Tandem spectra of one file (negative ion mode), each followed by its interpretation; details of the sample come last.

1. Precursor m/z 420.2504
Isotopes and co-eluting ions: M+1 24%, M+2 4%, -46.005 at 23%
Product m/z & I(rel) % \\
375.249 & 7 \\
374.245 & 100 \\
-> Tentative composition C22H34N3O5-. (p = 0.62). RT = 12.6 min Energy setting: 30.
Annotated peaks: 374.245 C21H32N3O3- (CH2O2 lost)

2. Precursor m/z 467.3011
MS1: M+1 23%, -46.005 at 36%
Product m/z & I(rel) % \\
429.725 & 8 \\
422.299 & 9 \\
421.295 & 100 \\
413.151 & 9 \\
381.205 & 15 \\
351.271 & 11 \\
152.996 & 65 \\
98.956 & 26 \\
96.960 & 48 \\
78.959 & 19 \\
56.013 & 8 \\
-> Tentative composition C26H43O7-. This scan alone may not settle the call. RT = 12.6 min Energy setting: 30.

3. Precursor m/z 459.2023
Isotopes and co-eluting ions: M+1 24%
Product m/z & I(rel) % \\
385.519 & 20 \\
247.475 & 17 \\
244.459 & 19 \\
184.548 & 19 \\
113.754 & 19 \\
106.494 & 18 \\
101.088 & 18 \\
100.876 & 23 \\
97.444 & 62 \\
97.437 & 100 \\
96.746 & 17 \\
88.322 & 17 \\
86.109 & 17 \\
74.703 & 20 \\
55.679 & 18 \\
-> Tentative composition C25H31O8-. This scan alone may not settle the call. Much of the strong signal is not assigned to this ion. RT = 12.7 min Energy setting: 30.

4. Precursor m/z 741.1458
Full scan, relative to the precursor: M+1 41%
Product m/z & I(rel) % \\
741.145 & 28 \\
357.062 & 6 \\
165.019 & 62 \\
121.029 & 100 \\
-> Tentatively O=C(O)c1ccc(C(=O)OCCOC(=O)c2ccc(C(=O)OCCOC(=O)c3ccc(C(=O)OCCOC(=O)c4ccc(C(=O)O)cc4)cc3)cc2)cc1 (C38H30O16, [M-H]-). (p = 0.56). RT = 12.8 min Energy setting: 30.
Structure candidates for C38H30O16 [M-H]-, most likely first: 0.56 O=C(O)c1ccc(C(=O)OCCOC(=O)c2ccc(C(=O)OCCOC(=O)c3ccc(C(=O)OCCOC(=O)c4ccc(C(=O)O)cc4)cc3)cc2)cc1; 0.03 O=C(O)c1cccc(C(=O)OCCOC(=O)c2cccc(C(=O)OCCOC(=O)c3cccc(C(=O)OCCOC(=O)c4cccc(C(=O)O)c4)c3)c2)c1 (in silico); 0.41 other
Annotated peaks: 121.029 C7H5O2-; 165.019 C8H5O4-; 357.062 C18H13O8-; 741.145 C38H29O16- (precursor)

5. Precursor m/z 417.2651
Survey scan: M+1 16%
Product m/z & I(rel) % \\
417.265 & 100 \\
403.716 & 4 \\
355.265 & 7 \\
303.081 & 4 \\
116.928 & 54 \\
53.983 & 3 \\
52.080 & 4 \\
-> Tentative composition C25H37O5-. This scan alone may not settle the call. RT = 12.8 min Energy setting: 30.

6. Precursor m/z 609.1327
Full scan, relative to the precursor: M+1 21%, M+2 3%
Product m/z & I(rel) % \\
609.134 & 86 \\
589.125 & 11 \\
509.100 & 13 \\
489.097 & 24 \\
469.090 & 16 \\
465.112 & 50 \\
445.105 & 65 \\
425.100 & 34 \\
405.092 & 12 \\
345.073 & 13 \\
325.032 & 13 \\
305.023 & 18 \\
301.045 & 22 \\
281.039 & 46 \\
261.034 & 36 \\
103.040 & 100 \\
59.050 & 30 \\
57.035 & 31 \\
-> Precursor loses HF to 589.125. RT = 12.9 min Energy setting: 30.

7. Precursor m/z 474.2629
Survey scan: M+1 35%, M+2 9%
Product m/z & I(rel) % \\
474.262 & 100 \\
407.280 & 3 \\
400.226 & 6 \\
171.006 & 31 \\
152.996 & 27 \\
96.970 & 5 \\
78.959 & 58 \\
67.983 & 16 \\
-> [M-H]- of C23H42NO7P; a weak lead is GP-NAE 18:3, CCC=CCC=CCC=CCCCCCCCC(=O)NCCOP(=O)(O)OCC(O)CO or something close to it. Class: Glycerophospholipids. This scan alone may not settle the call. (p = 0.52). RT = 12.7 min Energy setting: 30.
Structure candidates for C23H42NO7P [M-H]-, most likely first: 0.52 GP-NAE 18:3, CCC=CCC=CCC=CCCCCCCCC(=O)NCCOP(=O)(O)OCC(O)CO; 0.05 CCC=CCC=CCC=CCCCCCCCC(=O)C(CN)OP(=O)(O)OCC(O)CO; 0.43 other
Annotated peaks: 78.959 O3P-; 96.970 H2O4P-; 152.996 C3H6O5P-; 171.006 C3H8O6P-; 400.226 C20H35NO5P- (C3H6O2 lost); 474.262 C23H41NO7P- (precursor)

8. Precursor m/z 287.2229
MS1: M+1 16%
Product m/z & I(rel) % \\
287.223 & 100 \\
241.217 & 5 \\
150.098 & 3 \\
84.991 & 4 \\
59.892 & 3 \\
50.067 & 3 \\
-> Composition C16H31O4-; not identified further. RT = 12.6 min Energy setting: 30.

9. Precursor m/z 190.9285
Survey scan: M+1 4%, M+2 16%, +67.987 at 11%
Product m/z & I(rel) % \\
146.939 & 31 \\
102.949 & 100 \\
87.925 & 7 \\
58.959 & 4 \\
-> Likely inorganic or metal-containing ion. (p = 0.80). RT = 12.8 min Energy setting: 30.

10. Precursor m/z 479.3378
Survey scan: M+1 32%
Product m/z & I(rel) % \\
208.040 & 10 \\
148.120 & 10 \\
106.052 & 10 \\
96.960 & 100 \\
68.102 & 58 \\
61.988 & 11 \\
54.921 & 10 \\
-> Tentative composition C28H47O6-. This scan alone may not settle the call. RT = 12.6 min Energy setting: 30.

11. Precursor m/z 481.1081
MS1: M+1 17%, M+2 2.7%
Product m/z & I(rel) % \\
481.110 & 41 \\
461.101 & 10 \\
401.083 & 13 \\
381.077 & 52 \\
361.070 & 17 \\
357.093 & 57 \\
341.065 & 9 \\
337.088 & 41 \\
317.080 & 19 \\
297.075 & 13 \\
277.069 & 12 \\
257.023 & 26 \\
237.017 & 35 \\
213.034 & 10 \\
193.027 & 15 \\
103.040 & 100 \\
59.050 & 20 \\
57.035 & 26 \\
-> Formula candidates: C27H20F3O3S- (97% of fragment height). RT = 12.6 min Energy setting: 30.

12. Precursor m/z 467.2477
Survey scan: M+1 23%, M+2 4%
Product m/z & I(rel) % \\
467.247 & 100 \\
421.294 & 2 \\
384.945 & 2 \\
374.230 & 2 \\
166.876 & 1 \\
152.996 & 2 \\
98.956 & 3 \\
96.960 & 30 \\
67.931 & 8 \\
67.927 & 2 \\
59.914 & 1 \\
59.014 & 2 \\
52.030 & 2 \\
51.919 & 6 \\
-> C25H39O6S-; most likely C25H40O6S as [M-H]-. No structure assigned. (p = 0.78). RT = 12.7 min Energy setting: 30.
Structure candidates for C25H40O6S [M-H]-, most likely first: 0.43 halisulfate 9, CC1CCC2C(=CCCC2(C)C)C1(C)CCC(CCCC1=CC(=O)OC1)COS(=O)(=O)O; 0.06 CC1CCC2C(=CCCC2(C)C)C1(C)CCC(CCCC1=CCOC1=O)COS(=O)(=O)O; 0.51 other
Annotated peaks: 59.014 C2H3O2-; 96.960 HO4S-; 467.247 C25H39O6S- (precursor)

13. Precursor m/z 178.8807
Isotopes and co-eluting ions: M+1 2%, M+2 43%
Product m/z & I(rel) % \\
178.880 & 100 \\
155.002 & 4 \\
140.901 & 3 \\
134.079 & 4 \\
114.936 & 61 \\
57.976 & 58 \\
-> Likely inorganic or metal-containing ion. (p = 0.65). RT = 12.7 min Energy setting: 30.

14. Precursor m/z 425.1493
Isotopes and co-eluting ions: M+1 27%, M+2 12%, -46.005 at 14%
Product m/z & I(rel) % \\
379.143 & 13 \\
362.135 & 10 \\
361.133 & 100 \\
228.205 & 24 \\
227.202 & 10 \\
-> Precursor loses CH2O2 to 379.143, CH2O2 + H2O to 361.133. Formula candidates: C17H29O10S- (59% of fragment height). RT = 12.7 min Energy setting: 30.

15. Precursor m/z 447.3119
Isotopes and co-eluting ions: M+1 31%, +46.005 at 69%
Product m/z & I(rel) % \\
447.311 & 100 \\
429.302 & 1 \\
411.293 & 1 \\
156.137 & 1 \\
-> C27H43O5-; most likely C27H44O5 as [M-H]-. No structure assigned. RT = 12.8 min Energy setting: 30.

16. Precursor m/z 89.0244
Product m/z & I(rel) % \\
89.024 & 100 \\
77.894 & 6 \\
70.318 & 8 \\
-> Composition C3H5O3-; not identified further. This scan alone may not settle the call. RT = 12.8 min Energy setting: 30.

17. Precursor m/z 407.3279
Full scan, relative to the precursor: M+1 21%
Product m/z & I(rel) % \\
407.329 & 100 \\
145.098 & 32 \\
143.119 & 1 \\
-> C24H43N2O3-; most likely C24H44N2O3 as [M-H]-. No structure assigned. (p = 0.98). RT = 12.8 min Energy setting: 30.
Annotated peaks: 143.119 C7H15N2O-; 145.098 C6H13N2O2-; 407.329 C24H43N2O3- (precursor)

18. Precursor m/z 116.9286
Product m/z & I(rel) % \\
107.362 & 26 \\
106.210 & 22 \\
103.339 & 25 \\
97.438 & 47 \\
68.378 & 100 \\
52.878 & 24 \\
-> Likely inorganic or metal-containing ion. This scan alone may not settle the call. (p = 0.78). RT = 12.7 min Energy setting: 30.

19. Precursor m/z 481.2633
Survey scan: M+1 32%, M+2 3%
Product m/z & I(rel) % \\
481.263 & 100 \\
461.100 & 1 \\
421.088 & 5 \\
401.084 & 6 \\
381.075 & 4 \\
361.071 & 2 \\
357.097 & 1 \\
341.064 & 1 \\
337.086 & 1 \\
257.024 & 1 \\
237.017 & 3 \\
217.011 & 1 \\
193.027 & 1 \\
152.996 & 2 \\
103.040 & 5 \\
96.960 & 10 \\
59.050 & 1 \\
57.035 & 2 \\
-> Tentative composition C26H41O6S-. This scan alone may not settle the call. RT = 12.7 min Energy setting: 30.

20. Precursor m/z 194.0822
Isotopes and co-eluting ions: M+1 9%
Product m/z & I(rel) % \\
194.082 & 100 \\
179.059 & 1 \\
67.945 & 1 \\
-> Tentative composition C10H12NO3-. This scan alone may not settle the call. RT = 12.8 min Energy setting: 30.

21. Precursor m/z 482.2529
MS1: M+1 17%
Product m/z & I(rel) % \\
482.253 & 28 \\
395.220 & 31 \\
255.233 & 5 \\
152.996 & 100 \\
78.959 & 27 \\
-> A weak lead: LPS 15:0, C21H42NO9P, [M-H]-. (p = 0.54). RT = 12.9 min Energy setting: 30.
Annotated peaks: 78.959 O3P-; 152.996 C3H6O5P-; 255.233 C16H31O2-; 395.220 C18H36O7P- (C3H5NO2 lost); 482.253 C21H41NO9P- (precursor)

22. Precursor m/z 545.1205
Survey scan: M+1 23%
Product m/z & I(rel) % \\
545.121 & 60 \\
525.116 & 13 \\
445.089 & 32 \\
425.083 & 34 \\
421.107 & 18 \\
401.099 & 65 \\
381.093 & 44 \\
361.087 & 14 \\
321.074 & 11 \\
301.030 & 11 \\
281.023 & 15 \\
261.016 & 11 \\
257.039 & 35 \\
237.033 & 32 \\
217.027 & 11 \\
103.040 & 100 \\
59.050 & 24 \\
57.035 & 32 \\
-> Unknown. RT = 12.8 min Energy setting: 30.

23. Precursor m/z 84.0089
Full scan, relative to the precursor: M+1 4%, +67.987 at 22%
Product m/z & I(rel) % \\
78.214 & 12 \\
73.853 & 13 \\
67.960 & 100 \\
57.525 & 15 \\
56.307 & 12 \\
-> Composition C3H2NO2-; not identified further. This scan alone may not settle the call. Much of the strong signal is not assigned to this ion. RT = 12.6 min Energy setting: 30.

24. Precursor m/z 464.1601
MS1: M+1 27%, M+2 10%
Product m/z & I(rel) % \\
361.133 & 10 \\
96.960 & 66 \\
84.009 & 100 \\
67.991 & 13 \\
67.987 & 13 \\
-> Formula candidates: C19H30NO10S- (77% of fragment height). Top candidate: [M-H]- of C19H31NO10S. Assuming C19H30NO10S-: peaks explained: 361.133 C16H25O7S-, 96.960 HO4S-, 84.009 C3H2NO2-. RT = 12.7 min Energy setting: 30.

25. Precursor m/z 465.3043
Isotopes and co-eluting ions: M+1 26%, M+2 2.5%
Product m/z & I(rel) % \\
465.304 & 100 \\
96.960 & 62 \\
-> Tentatively cholesterol sulfate, CC(C)CCCC(C)C1CCC2C3CC=C4CC(OS(=O)(=O)O)CCC4(C)C3CCC12C (C27H46O4S, [M-H]-). Class: Steroids and steroid derivatives. (p = 0.58). RT = 12.9 min Energy setting: 30.
Structure candidates for C27H46O4S [M-H]-, most likely first: 0.58 cholesterol sulfate, CC(C)CCCC(C)C1CCC2C3CC=C4CC(OS(=O)(=O)O)CCC4(C)C3CCC12C; 0.04 5a-cholest-7-en-3b-ol sulfate, CC(C)CCCC(C)C1CCC2C3=CCC4CC(OS(=O)(=O)O)CCC4(C)C3CCC21C; 0.03 CC(CCC(C)(C)C)C1CCC2C3CC=C4CC(OS(=O)(=O)O)CCC4(C)C3CCC12C; 0.35 other
Annotated peaks: 96.960 HO4S-; 465.304 C27H45O4S- (precursor)

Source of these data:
Acquired on: Thermo Scientific Q Exactive Plus
Accession: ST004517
